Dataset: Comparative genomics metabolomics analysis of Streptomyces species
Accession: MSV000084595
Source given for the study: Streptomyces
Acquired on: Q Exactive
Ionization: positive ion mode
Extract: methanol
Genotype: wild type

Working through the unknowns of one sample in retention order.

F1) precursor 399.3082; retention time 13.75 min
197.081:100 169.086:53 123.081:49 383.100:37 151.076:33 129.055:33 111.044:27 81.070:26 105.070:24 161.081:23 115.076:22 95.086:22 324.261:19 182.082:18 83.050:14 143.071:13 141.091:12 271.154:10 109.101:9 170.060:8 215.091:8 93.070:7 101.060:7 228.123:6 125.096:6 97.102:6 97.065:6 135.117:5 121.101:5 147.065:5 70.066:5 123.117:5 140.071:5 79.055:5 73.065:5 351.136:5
Ion formula probably C21H44NaO5+. This ion alone may not settle the call. (p = 0.73).
Peak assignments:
- 73.065 C4H9O+
- 79.055 C6H7+
- 81.070 C6H9+
- 83.050 C5H7O+
- 93.070 C7H9+
- 95.086 C7H11+
- 97.065 C6H9O+
- 97.102 C7H13+
- 101.060 C5H9O2+
- 105.070 C8H9+
- 109.101 C8H13+
- 111.044 C6H7O2+
- 115.076 C6H11O2+
- 121.101 C9H13+
- 123.081 C8H11O+
- 123.117 C9H15+
- 125.096 C8H13O+
- 129.055 C6H9O3+
- 135.117 C10H15+
- 141.091 C8H13O2+
- 143.071 C7H11O3+
- 147.065 C6H11O4+
- 161.081 C7H13O4+

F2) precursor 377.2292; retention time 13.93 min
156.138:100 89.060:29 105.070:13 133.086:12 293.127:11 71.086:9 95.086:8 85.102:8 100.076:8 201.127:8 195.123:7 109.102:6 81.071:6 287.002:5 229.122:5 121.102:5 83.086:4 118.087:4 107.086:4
Small ions: 156.138 C9H18NO+, 133.086 C6H13O3+, 109.102 C8H13+, 105.070 C8H9+, 100.076 C5H10NO+, 95.086 C7H11+, 89.060 C4H9O2+, 85.102 C6H13+, 81.071 C6H9+. Possible markers: 89.060 (polyethylene glycol unit).

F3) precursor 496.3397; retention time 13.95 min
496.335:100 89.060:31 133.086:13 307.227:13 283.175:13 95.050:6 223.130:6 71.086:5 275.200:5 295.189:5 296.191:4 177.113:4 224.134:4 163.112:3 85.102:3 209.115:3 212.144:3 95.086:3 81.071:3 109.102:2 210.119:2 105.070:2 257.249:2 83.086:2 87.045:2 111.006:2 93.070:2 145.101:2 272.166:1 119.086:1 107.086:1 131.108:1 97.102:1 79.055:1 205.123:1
Small ions: 163.112 C11H15O+, 145.101 C11H13+, 133.086 C6H13O3+, 109.102 C8H13+, 105.070 C8H9+, 95.086 C7H11+, 95.050 C6H7O+, 93.070 C7H9+, 89.060 C4H9O2+, 87.045 C4H7O2+, 85.102 C6H13+, 81.071 C6H9+, 71.086 C5H11+. Possible markers: 133.086 (polyethylene glycol unit), 89.060 (polyethylene glycol unit).

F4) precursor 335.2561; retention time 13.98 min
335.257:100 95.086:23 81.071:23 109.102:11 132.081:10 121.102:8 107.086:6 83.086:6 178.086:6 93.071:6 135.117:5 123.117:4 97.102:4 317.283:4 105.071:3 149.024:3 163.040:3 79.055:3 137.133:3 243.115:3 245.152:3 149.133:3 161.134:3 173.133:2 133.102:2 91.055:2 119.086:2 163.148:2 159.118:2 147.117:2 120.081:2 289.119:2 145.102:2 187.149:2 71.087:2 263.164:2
Small ions: 137.133 C10H17+, 135.117 C10H15+, 132.081 C9H10N+, 123.117 C9H15+, 121.102 C9H13+, 120.081 C8H10N+, 119.086 C9H11+, 109.102 C8H13+, 107.086 C8H11+, 97.102 C7H13+, 95.086 C7H11+, 93.071 C7H9+, 91.055 C7H7+, 83.086 C6H11+, 81.071 C6H9+.

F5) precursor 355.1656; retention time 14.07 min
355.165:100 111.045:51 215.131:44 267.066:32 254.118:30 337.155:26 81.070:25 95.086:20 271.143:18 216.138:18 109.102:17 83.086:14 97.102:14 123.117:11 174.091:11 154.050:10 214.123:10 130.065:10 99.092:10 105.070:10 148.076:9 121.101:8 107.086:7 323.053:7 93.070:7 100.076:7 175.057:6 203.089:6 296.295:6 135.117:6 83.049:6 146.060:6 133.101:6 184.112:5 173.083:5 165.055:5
Tentatively Asperorydine H, CNc1cccc2c1C(=O)C1C3C(O)=C(C(C)=O)C(=O)N3C(C)(C)C1C2 (C20H22N2O4, [M+H]+). A better scan would help confirm this. (p = 0.52).
Ranked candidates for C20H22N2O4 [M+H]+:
- Asperorydine H, CNc1cccc2c1C(=O)C1C3C(O)=C(C(C)=O)C(=O)N3C(C)(C)C1C2 (0.52)
- other (0.48)
Peak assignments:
- 81.070 C6H9+
- 83.049 C5H7O+
- 83.086 C6H11+
- 93.070 C7H9+
- 95.086 C7H11+
- 97.102 C7H13+
- 99.092 C5H11N2+
- 100.076 C5H10NO+
- 105.070 C8H9+
- 107.086 C8H11+
- 109.102 C8H13+
- 111.045 C6H7O2+
- 121.101 C9H13+
- 123.117 C9H15+
- 130.065 C9H8N+
- 133.101 C10H13+
- 135.117 C10H15+
- 146.060 C9H8NO+
- 148.076 C9H10NO+
- 154.050 C7H8NO3+
- 165.055 C9H9O3+ loss of C11H14N2O
- 174.091 C11H12NO+ loss of C9H11NO3
- 184.112 C13H14N+ loss of C7H9NO4
- 214.123 C14H16NO+ loss of C6H7NO3
- 215.131 C14H17NO+•
- 216.138 C14H18NO+ loss of C6H5NO3
- 254.118 C16H16NO2+ loss of C4H7NO2
- 267.066 C16H11O4+ loss of C4H12N2
- 337.155 C20H21N2O3+ loss of H2O
- 355.165 precursor

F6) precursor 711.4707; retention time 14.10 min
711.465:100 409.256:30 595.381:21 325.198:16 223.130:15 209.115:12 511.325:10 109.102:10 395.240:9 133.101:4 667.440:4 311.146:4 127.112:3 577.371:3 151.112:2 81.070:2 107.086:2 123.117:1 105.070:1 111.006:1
Small ions: 151.112 C10H15O+, 133.101 C10H13+, 127.112 C8H15O+, 109.102 C8H13+, 107.086 C8H11+, 81.070 C6H9+.

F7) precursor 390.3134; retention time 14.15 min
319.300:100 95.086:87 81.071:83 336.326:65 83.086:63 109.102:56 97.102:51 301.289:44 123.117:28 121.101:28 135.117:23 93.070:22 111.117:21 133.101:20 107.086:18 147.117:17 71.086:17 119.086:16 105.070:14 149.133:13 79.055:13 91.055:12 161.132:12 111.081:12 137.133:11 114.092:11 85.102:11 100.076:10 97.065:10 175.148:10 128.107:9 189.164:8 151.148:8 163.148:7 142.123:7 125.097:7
Small ions: 163.148 C12H19+, 161.132 C12H17+, 151.148 C11H19+, 149.133 C11H17+, 147.117 C11H15+, 142.123 C8H16NO+, 137.133 C10H17+, 135.117 C10H15+, 133.101 C10H13+, 128.107 C7H14NO+, 125.097 C8H13O+, 123.117 C9H15+, 121.101 C9H13+, 119.086 C9H11+, 114.092 C6H12NO+, 111.117 C8H15+, 111.081 C7H11O+, 109.102 C8H13+, 107.086 C8H11+, 105.070 C8H9+, 100.076 C5H10NO+, 97.102 C7H13+, 97.065 C6H9O+, 95.086 C7H11+, 93.070 C7H9+, 91.055 C7H7+, 85.102 C6H13+, 83.086 C6H11+, 81.071 C6H9+, 79.055 C6H7+, 71.086 C5H11+.

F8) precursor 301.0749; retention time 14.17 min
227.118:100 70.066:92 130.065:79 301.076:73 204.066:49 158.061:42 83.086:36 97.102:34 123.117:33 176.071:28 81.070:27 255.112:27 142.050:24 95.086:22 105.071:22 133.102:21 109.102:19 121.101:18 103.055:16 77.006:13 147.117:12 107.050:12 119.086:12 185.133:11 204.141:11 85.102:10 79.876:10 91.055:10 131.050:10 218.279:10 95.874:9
Small ions: 147.117 C11H15+, 133.102 C10H13+, 130.065 C9H8N+, 123.117 C9H15+, 119.086 C9H11+, 109.102 C8H13+, 107.050 C7H7O+, 105.071 C8H9+, 103.055 C8H7+, 97.102 C7H13+, 95.086 C7H11+, 85.102 C6H13+, 83.086 C6H11+, 81.070 C6H9+, 70.066 C4H8N+. Possible markers: 130.065 (indole methylene), 70.066 (proline immonium).

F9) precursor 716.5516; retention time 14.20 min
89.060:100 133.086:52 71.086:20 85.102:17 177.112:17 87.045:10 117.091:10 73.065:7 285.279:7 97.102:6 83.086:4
Tentatively CCCCCCCCCCCCCCOCCOCCOCCOCCOCCOCCOCCOCCOCCOCCOCCO or a related isomer (C36H74O12, [M+NH4]+). Likely class: Organooxygen compounds. (p = 0.55).
Ranked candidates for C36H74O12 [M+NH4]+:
- CCCCCCCCCCCCCCOCCOCCOCCOCCOCCOCCOCCOCCOCCOCCOCCO (0.55)
- other (0.45)
Peak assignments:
- 71.086 C5H11+
- 73.065 C4H9O+
- 83.086 C6H11+
- 85.102 C6H13+
- 87.045 C4H7O2+
- 89.060 C4H9O2+
- 97.102 C7H13+
- 117.091 C6H13O2+
- 133.086 C6H13O3+
- 177.112 C8H17O4+
- 285.279 C18H37O2+

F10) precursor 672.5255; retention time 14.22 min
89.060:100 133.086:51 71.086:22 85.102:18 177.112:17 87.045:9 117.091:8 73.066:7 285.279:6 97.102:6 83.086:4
Tentatively CCCCCCCCCCCCCCOCCOCCOCCOCCOCCOCCOCCOCCOCCOCCO or a related isomer (C34H70O11, [M+NH4]+). Likely class: Organooxygen compounds. (p = 0.58).
Ranked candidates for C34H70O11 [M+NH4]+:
- CCCCCCCCCCCCCCOCCOCCOCCOCCOCCOCCOCCOCCOCCOCCO (0.58)
- other (0.42)
Peak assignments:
- 71.086 C5H11+
- 73.066 C4H9O+
- 83.086 C6H11+
- 85.102 C6H13+
- 87.045 C4H7O2+
- 89.060 C4H9O2+
- 97.102 C7H13+
- 117.091 C6H13O2+
- 133.086 C6H13O3+
- 177.112 C8H17O4+
- 285.279 C18H37O2+

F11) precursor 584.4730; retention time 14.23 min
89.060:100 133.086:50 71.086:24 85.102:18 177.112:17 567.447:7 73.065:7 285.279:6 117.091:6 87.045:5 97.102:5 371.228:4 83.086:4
Tentatively CCCCCCCCCCCCCCOCCOCCOCCOCCOCCOCCOCCOCCO or a related isomer (C30H62O9, [M+NH4]+). Likely class: Organooxygen compounds. (p = 0.58).
Ranked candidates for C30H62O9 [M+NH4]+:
- CCCCCCCCCCCCCCOCCOCCOCCOCCOCCOCCOCCOCCO (0.58)
- other (0.42)
Peak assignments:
- 71.086 C5H11+
- 73.065 C4H9O+
- 83.086 C6H11+
- 85.102 C6H13+
- 87.045 C4H7O2+
- 89.060 C4H9O2+
- 97.102 C7H13+
- 117.091 C6H13O2+
- 133.086 C6H13O3+
- 177.112 C8H17O4+
- 285.279 C18H37O2+
- 371.228 C16H35O9+
- 567.447 C30H63O9+ loss of NH3

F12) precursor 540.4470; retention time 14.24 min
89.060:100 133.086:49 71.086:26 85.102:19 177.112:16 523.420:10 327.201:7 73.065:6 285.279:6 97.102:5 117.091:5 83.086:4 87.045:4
Tentatively CCCCCCCCCCCCCCOCCOCCOCCOCCOCCOCCOCCO or a related isomer (C28H58O8, [M+NH4]+). Likely class: Organooxygen compounds. (p = 0.53).
Ranked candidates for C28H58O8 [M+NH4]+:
- CCCCCCCCCCCCCCOCCOCCOCCOCCOCCOCCOCCO (0.53)
- other (0.47)
Peak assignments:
- 71.086 C5H11+
- 73.065 C4H9O+
- 83.086 C6H11+
- 85.102 C6H13+
- 87.045 C4H7O2+
- 97.102 C7H13+
- 117.091 C6H13O2+
- 285.279 C18H37O2+
- 327.201 C14H31O8+
- 523.420 C28H59O8+ loss of NH3

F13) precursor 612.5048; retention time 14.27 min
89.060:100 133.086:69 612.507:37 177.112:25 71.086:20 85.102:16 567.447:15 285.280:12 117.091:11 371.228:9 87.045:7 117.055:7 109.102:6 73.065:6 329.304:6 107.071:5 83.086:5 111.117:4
Tentatively CCCCCCCCCCCCCCCCOCCOCCOCCOCCOCCOCCOCCOCCO or a related isomer (C32H66O9, [M+NH4]+). Likely class: Organooxygen compounds. (p = 0.53).
Ranked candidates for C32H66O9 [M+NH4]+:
- CCCCCCCCCCCCCCCCOCCOCCOCCOCCOCCOCCOCCOCCO (0.39)
- other (0.61)
Peak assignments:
- 71.086 C5H11+
- 73.065 C4H9O+
- 83.086 C6H11+
- 85.102 C6H13+
- 87.045 C4H7O2+
- 107.071 C4H11O3+
- 109.102 C8H13+
- 111.117 C8H15+
- 117.055 C5H9O3+
- 117.091 C6H13O2+
- 285.280 C18H37O2+
- 371.228 C16H35O9+
- 567.447 C30H63O9+ loss of C2H7N
- 612.507 precursor

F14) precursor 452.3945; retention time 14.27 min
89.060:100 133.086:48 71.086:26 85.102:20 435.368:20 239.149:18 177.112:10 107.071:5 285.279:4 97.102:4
Tentatively CCCCCCCCCCCCCCOCCOCCOCCOCCOCCO or a related isomer (C24H50O6, [M+NH4]+). Likely class: Organooxygen compounds. (p = 0.53).
Ranked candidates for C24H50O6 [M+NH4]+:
- CCCCCCCCCCCCCCOCCOCCOCCOCCOCCO (0.53)
- other (0.47)
Peak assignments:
- 71.086 C5H11+
- 85.102 C6H13+
- 97.102 C7H13+
- 107.071 C4H11O3+
- 239.149 C10H23O6+
- 435.368 C24H51O6+ loss of NH3

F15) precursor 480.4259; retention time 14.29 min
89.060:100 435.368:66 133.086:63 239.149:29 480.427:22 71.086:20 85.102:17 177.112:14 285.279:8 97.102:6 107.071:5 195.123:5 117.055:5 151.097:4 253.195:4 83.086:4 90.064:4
Tentatively 2-[2-[2-[2-(2-hexadecoxyethoxy)ethoxy]ethoxy]ethoxy]ethanol, CCCCCCCCCCCCCCCCOCCOCCOCCOCCOCCO or a related isomer (C26H54O6, [M+NH4]+). (p = 0.56).
Ranked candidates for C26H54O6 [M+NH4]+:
- 2-[2-[2-[2-(2-hexadecoxyethoxy)ethoxy]ethoxy]ethoxy]ethanol, CCCCCCCCCCCCCCCCOCCOCCOCCOCCOCCO (0.56)
- other (0.44)
Peak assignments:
- 71.086 C5H11+
- 83.086 C6H11+
- 85.102 C6H13+
- 97.102 C7H13+
- 107.071 C4H11O3+
- 117.055 C5H9O3+
- 151.097 C6H15O4+
- 195.123 C8H19O5+
- 239.149 C10H23O6+
- 435.368 C24H51O6+ loss of C2H7N
- 480.427 precursor

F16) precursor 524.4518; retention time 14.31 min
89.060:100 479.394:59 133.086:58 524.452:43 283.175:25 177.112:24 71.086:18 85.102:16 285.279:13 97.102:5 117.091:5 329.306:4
C28H62NO7+; most likely C28H58O7 as [M+NH4]+. No structure assigned. (p = 0.85).
Ranked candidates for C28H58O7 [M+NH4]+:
- CCCCCCCCCCCCCCCCOCCOCCOCCOCCOCCOCCO (0.50)
- other (0.50)
Peak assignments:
- 71.086 C5H11+
- 85.102 C6H13+
- 97.102 C7H13+
- 117.091 C6H13O2+
- 283.175 C12H27O7+
- 285.279 C18H37O2+
- 479.394 C26H55O7+ loss of C2H7N
- 524.452 precursor
